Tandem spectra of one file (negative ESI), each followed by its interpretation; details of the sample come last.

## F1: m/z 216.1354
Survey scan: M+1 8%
below 20%: m/z 87.0562 [C3H7N2O-],155.1192 [C8H15N2O- (CH3NO2 lost)]
above 20% of base peak: m/z 145.0984 [C6H13N2O2- (C3H5NO lost)],172.1458 [C8H18N3O- (CO2 lost)],216.1355 [precursor]
Result: Likely Ala-Lys, CC(N)C(=O)NC(CCCCN)C(=O)O or a close isomer (C9H19N3O3, [M-H]-). Likely class: Carboxylic acids and derivatives. (p = 0.77). It comes off at 20.9 min.
Ranked candidates for C9H19N3O3 [M-H]-: Ala-Lys, CC(N)C(=O)NC(CCCCN)C(=O)O (77%); none of these (23%)

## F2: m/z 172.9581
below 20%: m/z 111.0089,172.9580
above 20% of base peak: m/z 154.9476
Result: Likely inorganic or metal-containing ion. (p = 0.80). It comes off at 21.1 min.

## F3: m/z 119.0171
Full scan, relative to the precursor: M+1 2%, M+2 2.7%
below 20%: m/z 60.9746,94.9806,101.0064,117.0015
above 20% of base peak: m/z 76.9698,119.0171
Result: Likely inorganic or metal-containing ion. (p = 0.80). It comes off at 21.1 min.

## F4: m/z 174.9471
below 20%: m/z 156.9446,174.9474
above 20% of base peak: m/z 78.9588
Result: Likely inorganic or metal-containing ion. (p = 0.80). It comes off at 21.1 min.

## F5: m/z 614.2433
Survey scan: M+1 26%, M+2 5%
below 20%: m/z 71.0135 [C3H3O2-],89.0243 [C3H5O3-],113.0245 [C5H5O3-],119.0351 [C4H7O4-],127.0514 [C5H7N2O2-],128.0355 [C5H6NO3-],143.0827 [C6H11N2O2-],179.0564 [C6H11O6-],228.1356 [C10H18N3O3-],254.1148 [C11H16N3O4-],272.1253 [C11H18N3O5-],323.1464 [C12H23N2O8-],614.2433 [precursor]
above 20% of base peak: m/z 59.0133 [C2H3O2-],101.0245 [C4H5O3-],221.0668 [C8H13O7-],485.1992 [C18H33N2O13-],596.2316 [C23H38N3O15- (H2O lost)]
Result: C23H40N3O16-; most likely C23H41N3O16 as [M-H]-. No structure assigned. (p = 0.78). It comes off at 21.4 min.

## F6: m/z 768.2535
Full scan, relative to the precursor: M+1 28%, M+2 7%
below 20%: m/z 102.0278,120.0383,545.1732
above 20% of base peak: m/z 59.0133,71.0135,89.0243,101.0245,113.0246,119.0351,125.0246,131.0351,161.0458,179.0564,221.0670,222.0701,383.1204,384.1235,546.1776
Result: Low-mass fragments fit 161.0458 C6H9O5-, 131.0351 C5H7O4-, 125.0246 C6H5O3-, 119.0351 C4H7O4-, 113.0246 C5H5O3-, 101.0245 C4H5O3-, 89.0243 C3H5O3-, 71.0135 C3H3O2-, 59.0133 C2H3O2-. Possible markers: 161.0458 (hexose fragment), 113.0246 (hexuronic acid or hexose fragment), 89.0243 (lactate). No formula scored well. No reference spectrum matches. It comes off at 21.4 min.

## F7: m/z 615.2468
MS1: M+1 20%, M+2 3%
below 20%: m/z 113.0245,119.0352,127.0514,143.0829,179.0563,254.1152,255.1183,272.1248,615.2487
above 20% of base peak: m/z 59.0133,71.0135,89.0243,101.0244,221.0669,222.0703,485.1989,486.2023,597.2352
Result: C23H40N3O16-; most likely C23H41N3O16 as [M-H]-. No structure assigned. What was isolated is the M+1 isotope of that ion. (p = 0.71). It comes off at 21.5 min.

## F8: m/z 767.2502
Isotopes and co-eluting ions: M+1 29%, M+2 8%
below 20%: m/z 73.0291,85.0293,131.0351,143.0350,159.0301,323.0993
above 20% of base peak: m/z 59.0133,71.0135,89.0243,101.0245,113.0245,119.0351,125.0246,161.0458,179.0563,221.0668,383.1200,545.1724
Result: The ion at 383.1200 would be the monomer if this is a proton-bound dimer. Low-mass fragments fit 161.0458 C6H9O5-, 159.0301 C6H7O5-, 143.0350 C6H7O4-, 131.0351 C5H7O4-, 125.0246 C6H5O3-, 119.0351 C4H7O4-, 113.0245 C5H5O3-, 101.0245 C4H5O3-, 89.0243 C3H5O3-, 85.0293 C4H5O2-, 73.0291 C3H5O2-, 71.0135 C3H3O2-. Possible markers: 161.0458 (hexose fragment), 113.0245 (hexuronic acid or hexose fragment), 89.0243 (lactate). No formula scored well. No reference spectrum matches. It comes off at 21.5 min.

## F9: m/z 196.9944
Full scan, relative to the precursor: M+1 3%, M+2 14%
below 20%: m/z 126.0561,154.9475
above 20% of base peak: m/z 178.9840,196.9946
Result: Neutral losses: H2O to 178.9840, C3H6 to 154.9475. Candidate ion formulas, none certain: C7H8Cl2FO- (score 0.58, explains 70%); C5H9O4S2- (score 0.41, explains 85%). If right, neutral C7H9Cl2FO, [M-H]-. Assuming C7H8Cl2FO-: main product ions: 178.9840 C7H6Cl2F-, 154.9475 C4H2Cl2FO-. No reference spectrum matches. It comes off at 21.5 min.

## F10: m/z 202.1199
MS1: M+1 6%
above 20% of base peak: m/z 73.0404 [C2H5N2O-],145.0984 [C6H13N2O2- (C2H3NO lost)],158.1301 [C7H16N3O- (CO2 lost)],202.1200 [precursor]
Result: Likely GK dipeptide, NCCCCC(NC(=O)CN)C(=O)O or a close isomer (C8H17N3O3, [M-H]-). Likely class: Carboxylic acids and derivatives. (p = 0.72). It comes off at 21.7 min.
Ranked candidates for C8H17N3O3 [M-H]-: GK dipeptide, NCCCCC(NC(=O)CN)C(=O)O (72%); N(6)-glycyl-lysine, NCC(=O)NCCCCC(N)C(=O)O (3%); none of these (25%)

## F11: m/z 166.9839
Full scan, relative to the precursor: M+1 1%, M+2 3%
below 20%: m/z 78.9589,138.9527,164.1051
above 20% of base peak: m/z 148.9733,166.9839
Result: Likely iron adduct ion: FeC3H11O2S-. A better scan would help confirm this. (p = 0.80). It comes off at 22.0 min.

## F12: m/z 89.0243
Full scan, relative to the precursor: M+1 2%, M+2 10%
below 20%: m/z 57.0636,59.0133 [C2H3O2- (CH2O lost)],60.9926 [CHO3- (C2H4 lost)],62.0500,69.9951,74.9537,75.9151
above 20% of base peak: m/z 89.0243 [precursor]
Result: C3H5O3-; most likely C3H6O3 as [M-H]-. No structure assigned. (p = 0.79). It comes off at 22.1 min.
Ranked candidates for C3H6O3 [M-H]-: 3-hydroxypropionic acid, O=C(O)CCO (30%); 2-methyloxirane-2,3-diol, CC1(O)OC1O (10%); 2-(hydroxymethyl)oxiran-2-ol, OCC1(O)CO1 (10%); Methoxyacetic acid, COCC(=O)O (10%); none of these (40%)

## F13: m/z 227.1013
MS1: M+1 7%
above 20% of base peak: m/z 145.0984 [C6H13N2O2- (C2H3NaO2 lost)]
Result: C8H16N2NaO4-; most likely C7H16N2O2 as [M-H+HCOONa]-. No structure assigned. Another ion of the same compound would help confirm this. (p = 0.86). It comes off at 22.5 min.

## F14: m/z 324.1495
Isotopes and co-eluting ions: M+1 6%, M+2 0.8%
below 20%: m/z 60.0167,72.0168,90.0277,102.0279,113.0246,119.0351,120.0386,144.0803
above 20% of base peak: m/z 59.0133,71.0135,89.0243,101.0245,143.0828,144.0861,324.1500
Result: [M-H]- of C12H24N2O8; a weak lead is 5-(beta-galactosyloxy)-lysine, NCC(CCC(N)C(=O)O)OC1OC(CO)C(O)C(O)C1O or something close to it. What was isolated is the M+1 isotope of that ion. (p = 0.53). It comes off at 22.7 min.

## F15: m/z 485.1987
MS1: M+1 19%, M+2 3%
below 20%: m/z 71.0135 [C3H3O2-],85.0293 [C4H5O2-],89.0244 [C3H5O3-],113.0246 [C5H5O3-],119.0351 [C4H7O4-],131.0351 [C5H7O4-],143.0828 [C6H11N2O2-],179.0563 [C6H11O6-],323.1465 [C12H23N2O8-]
above 20% of base peak: m/z 59.0133 [C2H3O2-],101.0245 [C4H5O3-],221.0669 [C8H13O7-],485.1991 [precursor]
Result: [M-H]- of C18H34N2O13; a weak lead is Glucosylgalactosyl hydroxylysine, NCC(CCC(N)C(=O)O)OC1OC(CO)C(O)C(O)C1OC1OC(CO)C(O)C(O)C1O or something close to it. (p = 0.54). It comes off at 22.8 min.
Ranked candidates for C18H34N2O13 [M-H]-: Glucosylgalactosyl hydroxylysine, NCC(CCC(N)C(=O)O)OC1OC(CO)C(O)C(O)C1OC1OC(CO)C(O)C(O)C1O (35%); 3''-deamino-3''-hydroxykanamycin X, NC1CC(N)C(OC2OC(CO)C(O)C(O)C2O)C(O)C1OC1OC(CO)C(O)C(O)C1O (7%); none of these (58%)

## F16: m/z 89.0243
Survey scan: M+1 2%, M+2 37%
below 20%: m/z 54.0247,59.0134 [C2H3O2- (CH2O lost)],60.9926 [CHO3- (C2H4 lost)],84.9701,87.0342
above 20% of base peak: m/z 89.0243 [precursor]
Result: C3H5O3-; most likely C3H6O3 as [M-H]-. No structure assigned. (p = 0.87). It comes off at 23.0 min.
Ranked candidates for C3H6O3 [M-H]-: oxetane-2,2-diol, OC1(O)CCO1 (8%); Glyceraldehyde, O=CC(O)CO (4%); 3-(hydroxymethyl)oxiran-2-ol, OCC1OC1O (4%); 2-methyloxirane-2,3-diol, CC1(O)OC1O (4%); Methoxyacetic acid, COCC(=O)O (3%); none of these (77%)

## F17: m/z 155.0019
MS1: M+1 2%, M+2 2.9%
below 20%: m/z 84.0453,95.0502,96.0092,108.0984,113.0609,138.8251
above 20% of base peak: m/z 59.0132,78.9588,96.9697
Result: Likely inorganic or metal-containing ion. A better scan would help confirm this. (p = 0.78). It comes off at 23.0 min.

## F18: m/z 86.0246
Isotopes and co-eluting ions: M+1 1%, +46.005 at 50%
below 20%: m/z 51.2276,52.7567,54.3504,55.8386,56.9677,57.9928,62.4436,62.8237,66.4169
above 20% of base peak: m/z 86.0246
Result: Tentative composition C3H4NO2-. A better scan would help confirm this. It comes off at 23.1 min.

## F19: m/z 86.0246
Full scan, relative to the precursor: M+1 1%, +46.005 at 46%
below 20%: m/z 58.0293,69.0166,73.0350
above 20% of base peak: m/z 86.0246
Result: Tentative composition C3H4NO2-. It comes off at 23.2 min.

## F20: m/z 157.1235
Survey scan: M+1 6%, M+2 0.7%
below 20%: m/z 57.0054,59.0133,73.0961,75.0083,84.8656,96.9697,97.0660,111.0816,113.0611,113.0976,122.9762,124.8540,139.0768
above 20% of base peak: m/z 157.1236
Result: C9H17O2-; most likely C9H18O2 as [M-H]-. No structure assigned. It comes off at 23.3 min.

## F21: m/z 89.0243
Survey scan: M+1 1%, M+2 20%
below 20%: m/z 60.9926 [CHO3- (C2H4 lost)],62.9080,71.0136 [C3H3O2- (H2O lost)]
above 20% of base peak: m/z 59.0133 [C2H3O2- (CH2O lost)],89.0243 [precursor]
Result: C3H5O3-; most likely C3H6O3 as [M-H]-. No structure assigned. (p = 0.89). It comes off at 23.4 min.
Ranked candidates for C3H6O3 [M-H]-: 3-hydroxypropionic acid, O=C(O)CCO (49%); Dihydroxyacetone, O=C(CO)CO (14%); oxetane-2,2-diol, OC1(O)CCO1 (3%); none of these (34%)

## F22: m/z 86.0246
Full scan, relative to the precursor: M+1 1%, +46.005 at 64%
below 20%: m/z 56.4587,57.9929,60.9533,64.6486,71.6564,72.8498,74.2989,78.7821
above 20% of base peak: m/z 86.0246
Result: Composition C3H4NO2-; not identified further. A better scan would help confirm this. It comes off at 23.4 min.

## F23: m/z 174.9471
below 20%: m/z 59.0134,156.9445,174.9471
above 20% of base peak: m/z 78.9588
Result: Likely inorganic or metal-containing ion. (p = 0.80). It comes off at 23.4 min.

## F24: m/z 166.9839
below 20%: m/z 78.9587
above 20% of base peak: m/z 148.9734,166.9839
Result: Neutral losses: H2O to 148.9734. Candidate ion formulas, none certain: C4H7O3S2- (score 0.53, explains 60%). If right, neutral C4H8O3S2, [M-H]-. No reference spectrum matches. It comes off at 23.5 min.

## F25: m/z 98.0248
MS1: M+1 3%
below 20%: m/z 79.9631,80.0139 [C4H2NO- (H2O lost)]
above 20% of base peak: m/z 98.0248 [precursor]
Result: Composition C4H4NO2-; not identified further. (p = 0.98). It comes off at 23.7 min.

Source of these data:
Sample origin: Mus musculus
Instrument: Thermo Exactive Plus Orbitrap
Sample metadata: genotype: wild type; method: HILIC, negative mode; treatment: medium control (no LPS, complete medium); time: 9 h; material: bone marrow-derived macrophages; chromatography: HILIC; XBridge BEH Amide (150 x 2.1mm, 2.5um)
Study: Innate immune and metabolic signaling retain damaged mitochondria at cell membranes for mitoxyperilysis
